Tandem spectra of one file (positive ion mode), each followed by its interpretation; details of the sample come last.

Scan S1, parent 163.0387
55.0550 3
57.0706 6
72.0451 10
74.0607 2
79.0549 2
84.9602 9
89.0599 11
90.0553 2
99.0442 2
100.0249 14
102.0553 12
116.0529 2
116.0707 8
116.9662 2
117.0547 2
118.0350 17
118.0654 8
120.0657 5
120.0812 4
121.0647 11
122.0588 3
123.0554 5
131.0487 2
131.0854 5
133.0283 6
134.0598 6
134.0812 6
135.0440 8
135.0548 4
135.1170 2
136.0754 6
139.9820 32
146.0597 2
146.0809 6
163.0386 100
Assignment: Fragments with one fitting formula: 116.0707 C5H10NO2+, 102.0553 C4H8NO2+, 99.0442 C5H7O2+, 90.0553 C3H8NO2+, 89.0599 C4H9O2+, 79.0549 C6H7+, 74.0607 C3H8NO+, 72.0451 C3H6NO+. The spectrum may be mixed. RT 356 s. Energy setting: 30.

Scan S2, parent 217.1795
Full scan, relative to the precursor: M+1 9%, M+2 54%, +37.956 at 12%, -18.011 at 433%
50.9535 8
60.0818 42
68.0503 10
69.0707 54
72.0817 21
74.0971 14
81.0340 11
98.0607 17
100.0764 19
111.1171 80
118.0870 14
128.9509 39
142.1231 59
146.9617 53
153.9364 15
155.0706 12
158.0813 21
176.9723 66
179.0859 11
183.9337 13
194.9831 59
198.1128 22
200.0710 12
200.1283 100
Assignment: Best ion formula, uncertain: C12H25O3+. A better scan would help confirm this. Much of the strong signal is not assigned to this ion. RT 356 s. Energy setting: 30.

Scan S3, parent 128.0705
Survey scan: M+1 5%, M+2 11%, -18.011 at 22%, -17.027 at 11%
53.0393 4 C4H5+ (C2H5NO2 lost)
55.0186 5 C3H3O+ (C3H7NO lost)
55.0550 14 C4H7+ (C2H3NO2 lost)
57.0342 3 C3H5O+ (C3H5NO lost)
57.0455 14
57.0706 6 C4H9+ (C2HNO2 lost)
69.0341 4 C4H5O+ (C2H5NO lost)
69.0705 21 C5H9+ (CHNO2 lost)
71.0497 8 C4H7O+ (C2H3NO lost)
72.0450 4 C3H6NO+ (C3H4O lost)
73.0654 6 C4H9O+ (C2HNO lost)
81.0340 4 C5H5O+ (CH5NO lost)
81.0703 4
82.0656 76 C5H8N+ (CH2O2 lost)
83.0496 8 C5H7O+ (CH3NO lost)
83.0608 19
83.0860 8
84.0448 25 C4H6NO+ (C2H4O lost)
84.0812 4 C5H10N+ (CO2 lost)
86.0605 10 C4H8NO+ (C2H2O lost)
86.0968 10
99.0445 5 C5H7O2+ (CH3N lost)
100.0760 25 C5H10NO+ (CO lost)
109.0286 8
109.1013 3
110.0240 10
110.0602 17 C6H8NO+ (H2O lost)
111.0440 5 C6H7O2+ (NH3 lost)
111.1169 5
128.0706 100 C6H10NO2+ precursor
Assignment: Best ion formula, uncertain: C6H10NO2+. Confidence 0.81. RT 356 s. Energy setting: 30.

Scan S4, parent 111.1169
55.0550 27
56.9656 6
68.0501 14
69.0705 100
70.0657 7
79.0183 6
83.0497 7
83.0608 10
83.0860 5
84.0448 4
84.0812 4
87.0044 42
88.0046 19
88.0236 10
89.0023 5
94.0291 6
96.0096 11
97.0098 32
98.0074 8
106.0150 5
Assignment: Best ion formula, uncertain: C8H15+. The spectrum may be mixed. RT 356 s. Energy setting: 30.

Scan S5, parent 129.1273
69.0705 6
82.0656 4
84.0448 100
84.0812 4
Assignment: Best ion formula, uncertain: C8H17O+. This ion alone may not settle the call. Much of the strong signal is not assigned to this ion. The spectrum may be mixed. RT 356 s. Energy setting: 30.

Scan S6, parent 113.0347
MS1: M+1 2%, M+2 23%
67.0549 2
68.0501 7
69.0341 2
69.0705 3
70.0293 25 C3H4NO+ (HNCO lost)
70.0657 5
70.0737 1
71.0498 1
72.0450 1
72.0814 1
72.9377 4
73.0474 1
84.0449 1
84.0812 1
86.0605 3
89.0023 1
90.9480 3
91.0577 8
95.0243 3 C4H3N2O+ (H2O lost)
95.0494 1
95.0605 2
96.0084 14 C4H2NO2+ (NH3 lost)
96.0448 4
96.0810 2
98.0076 3
99.0061 1
108.9585 1
113.0347 100 C4H5N2O2+ precursor
Assignment: [M+H]+ of C4H4N2O2; best candidate, uncertain: Uracil, O=c1cc[nH]c(=O)[nH]1. Confidence 0.56. RT 357 s. Energy setting: 30.
Possible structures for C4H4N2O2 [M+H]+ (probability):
  Uracil, O=c1cc[nH]c(=O)[nH]1 0.56
  not listed 0.44

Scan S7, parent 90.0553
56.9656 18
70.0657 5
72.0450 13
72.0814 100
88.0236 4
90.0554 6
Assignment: Fragments with one fitting formula: 72.0450 C3H6NO+. The spectrum may be mixed. RT 357 s. Energy setting: 30.

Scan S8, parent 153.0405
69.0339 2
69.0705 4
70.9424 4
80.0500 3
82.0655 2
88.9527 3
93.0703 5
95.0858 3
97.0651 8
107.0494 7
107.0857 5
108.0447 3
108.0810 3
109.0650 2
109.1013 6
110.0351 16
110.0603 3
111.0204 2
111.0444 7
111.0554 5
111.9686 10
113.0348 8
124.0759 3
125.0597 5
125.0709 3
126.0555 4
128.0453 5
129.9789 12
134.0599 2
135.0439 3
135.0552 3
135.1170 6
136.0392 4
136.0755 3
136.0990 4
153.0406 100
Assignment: Best ion formula, uncertain: C5H5N4O2+. A better scan would help confirm this. The spectrum may be mixed. RT 358 s. Energy setting: 30.

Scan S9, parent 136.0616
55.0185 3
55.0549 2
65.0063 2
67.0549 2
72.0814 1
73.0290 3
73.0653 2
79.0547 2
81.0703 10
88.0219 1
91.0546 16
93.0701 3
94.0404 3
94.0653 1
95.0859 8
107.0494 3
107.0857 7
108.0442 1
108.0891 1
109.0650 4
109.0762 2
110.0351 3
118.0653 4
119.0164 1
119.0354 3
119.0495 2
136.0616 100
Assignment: Best ion formula, uncertain: C5H6N5+. The spectrum may be mixed. RT 358 s. Energy setting: 30.

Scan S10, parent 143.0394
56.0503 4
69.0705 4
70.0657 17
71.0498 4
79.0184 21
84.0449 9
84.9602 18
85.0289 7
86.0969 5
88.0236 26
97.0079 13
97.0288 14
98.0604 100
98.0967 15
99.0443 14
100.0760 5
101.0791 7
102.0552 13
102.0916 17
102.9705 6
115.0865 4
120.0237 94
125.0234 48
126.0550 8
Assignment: Fragments with one fitting formula: 98.0604 C5H8NO+, 84.0449 C4H6NO+, 70.0657 C4H8N+. The spectrum may be mixed. RT 358 s. Energy setting: 30.

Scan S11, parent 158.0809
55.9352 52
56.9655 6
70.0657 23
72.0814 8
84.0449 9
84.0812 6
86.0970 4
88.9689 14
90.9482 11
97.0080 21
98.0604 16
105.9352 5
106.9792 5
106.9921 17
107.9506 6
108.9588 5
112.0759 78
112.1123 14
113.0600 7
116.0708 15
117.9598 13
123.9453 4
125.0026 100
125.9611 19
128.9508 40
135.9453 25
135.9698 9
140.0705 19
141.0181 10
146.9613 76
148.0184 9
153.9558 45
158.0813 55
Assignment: The ion is C7H12NO3+. Much of the strong signal is not assigned to this ion. The spectrum may be mixed. RT 358 s. Energy setting: 30.

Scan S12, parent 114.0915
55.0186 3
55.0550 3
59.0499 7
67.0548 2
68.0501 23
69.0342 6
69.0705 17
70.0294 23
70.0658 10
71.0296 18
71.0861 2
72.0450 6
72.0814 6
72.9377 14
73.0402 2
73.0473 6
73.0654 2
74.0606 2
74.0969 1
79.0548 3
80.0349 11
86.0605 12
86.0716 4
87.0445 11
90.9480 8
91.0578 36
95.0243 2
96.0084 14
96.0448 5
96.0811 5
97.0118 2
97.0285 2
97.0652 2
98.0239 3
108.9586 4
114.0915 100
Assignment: Ion C6H12NO+, likely [M+H]+ of C6H11NO; structure open. The spectrum may be mixed. RT 358 s. Energy setting: 30.

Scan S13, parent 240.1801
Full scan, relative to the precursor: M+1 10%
84.0812 7
89.0601 100 C4H9O2+
107.0705 11 C4H11O3+ (piece *OCCOCCO)
133.0858 50
151.0963 9 C6H15O4+ (piece *OCCOCCOCCO)
177.1116 12 C8H17O4+ (C2H9NO lost)
195.1229 78 C8H19O5+ (C2H7N lost)
Assignment: [M+NH4]+ of C10H22O5, probably 3,6,9,12-Tetraoxatetradecan-1-ol, CCOCCOCCOCCOCCO. Confidence 0.72. RT 359 s. Energy setting: 30.
Possible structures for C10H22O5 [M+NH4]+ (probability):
  3,6,9,12-Tetraoxatetradecan-1-ol, CCOCCOCCOCCOCCO 0.72
  not listed 0.28

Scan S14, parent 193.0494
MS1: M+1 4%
58.0659 11
101.0713 1
105.0701 3 C8H9+ (C2O4 lost)
107.9600 3
111.9684 1
116.0493 1
120.0808 2
128.0193 5
133.0285 7 C8H5O2+ (C2H4O2 lost)
133.0647 11
134.0810 12
135.0440 22 C8H7O2+ (C2H2O2 lost)
137.0599 2 C8H9O2+ (C2O2 lost)
146.0285 1
148.0755 3
149.0596 2 C9H9O2+ (CO2 lost)
151.9389 1
153.0406 4
160.0503 2
165.0540 2 C9H9O3+ (CO lost)
165.1022 1
170.9725 2
176.0703 1
178.0261 2 C9H6O4+•
193.0494 100 C10H9O4+ precursor
Assignment: The ion is C10H9O4+. A better scan would help confirm this. Confidence 0.97. RT 359 s. Energy setting: 30.

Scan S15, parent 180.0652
56.9656 56
72.0813 6
84.0813 42
88.9527 6
91.0546 16 C7H7+ (C2H3NO3 lost)
95.0495 6 C6H7O+ (C3H3NO2 lost)
97.9917 26
105.0338 74 C7H5O+ (C2H5NO2 lost)
106.0652 6 C7H8N+ (C2H2O3 lost)
108.0446 80 C6H6NO+ (C3H4O2 lost)
111.9687 30
116.0020 27
116.9721 15
119.0860 5
121.0648 15 C8H9O+ (CHNO2 lost)
129.9790 32
134.0601 57 C8H8NO+ (CH2O2 lost)
134.0964 15
135.0444 5 C8H7O2+ (CH3NO lost)
135.0805 6
136.0757 15 C8H10NO+ (CO2 lost)
137.0595 6 C8H9O2+ (HNCO lost)
138.0548 21 C7H8NO2+ (C2H2O lost)
139.0500 8
139.9632 5
152.0704 100 C8H10NO2+ (CO lost)
155.9747 22
156.9742 6
157.9740 23
162.0547 8 C9H8NO2+ (H2O lost)
162.0912 15
163.0747 7
163.0868 6
163.1109 5
164.0701 6
180.0657 99 C9H10NO3+ precursor
Assignment: Ion C9H10NO3+, likely [M+H]+ of C9H9NO3; structure open. Confidence 0.72. The spectrum may be mixed. RT 360 s. Energy setting: 30.
Possible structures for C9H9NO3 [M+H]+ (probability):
  Hippuric acid, O=C(O)CNC(=O)c1ccccc1 0.10
  CC1C(=O)OCc2ccc(C=O)n21 0.10
  N-(3,4-dihydroxyphenyl)prop-2-enamide, C=CC(=O)Nc1ccc(O)c(O)c1 0.04
  not listed 0.76

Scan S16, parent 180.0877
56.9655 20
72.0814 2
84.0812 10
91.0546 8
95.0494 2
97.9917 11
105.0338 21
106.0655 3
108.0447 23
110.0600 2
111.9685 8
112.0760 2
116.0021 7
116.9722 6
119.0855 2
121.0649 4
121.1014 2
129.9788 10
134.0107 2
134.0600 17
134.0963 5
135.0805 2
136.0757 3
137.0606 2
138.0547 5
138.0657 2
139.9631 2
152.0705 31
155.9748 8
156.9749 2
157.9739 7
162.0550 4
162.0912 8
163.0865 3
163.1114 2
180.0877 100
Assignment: Best ion formula, uncertain: C7H10N5O+. The call may need more than this one scan. The spectrum may be mixed. RT 361 s. Energy setting: 30.

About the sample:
Organism or sample type: Mus musculus
Acquired on: Thermo Q Exactive Orbitrap
Time: day 21 after surgery
Treatment: unilateral ischemia-reperfusion (UIR)
Method: positive mode
Strain: C57BL/6
Material: kidney
Title: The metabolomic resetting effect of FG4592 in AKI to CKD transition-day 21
